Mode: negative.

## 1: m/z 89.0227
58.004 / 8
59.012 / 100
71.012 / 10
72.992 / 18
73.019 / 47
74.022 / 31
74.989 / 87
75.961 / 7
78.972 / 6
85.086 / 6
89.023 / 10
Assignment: Losses from the precursor: H2O to 71.012, CH2O to 59.012. Formula: undetermined. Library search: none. Retention 4.5 min. Energy setting: 35.

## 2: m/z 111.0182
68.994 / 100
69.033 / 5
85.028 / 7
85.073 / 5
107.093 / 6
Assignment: Reads as inorganic or metal-containing ion. This scan alone may not settle the call. Estimated probability 0.78. Retention 3.9 min. Energy setting: 35.

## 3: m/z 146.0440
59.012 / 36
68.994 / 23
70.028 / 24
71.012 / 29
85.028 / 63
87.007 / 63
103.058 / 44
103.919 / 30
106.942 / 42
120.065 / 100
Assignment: Losses from the precursor: C2H5NO2 to 71.012. Ion formula C5H8NO4-; adduct and structure open. This scan alone may not settle the call. Much of the strong signal is not assigned to this ion. Retention 4.2 min. Energy setting: 35.

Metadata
Sample origin: Mus musculus
Mass spectrometer: Thermo Q Exactive Orbitrap
Preparation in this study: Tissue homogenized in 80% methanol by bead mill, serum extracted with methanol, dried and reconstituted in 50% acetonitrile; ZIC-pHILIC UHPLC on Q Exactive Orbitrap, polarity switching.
Sample metadata: genotype: wild type dam; material: fetal brain; time: embryonic day 12; health: normal pregnancy (euglycemic); treatment: 13C-glucose infusion of dam for 3 hours
Project: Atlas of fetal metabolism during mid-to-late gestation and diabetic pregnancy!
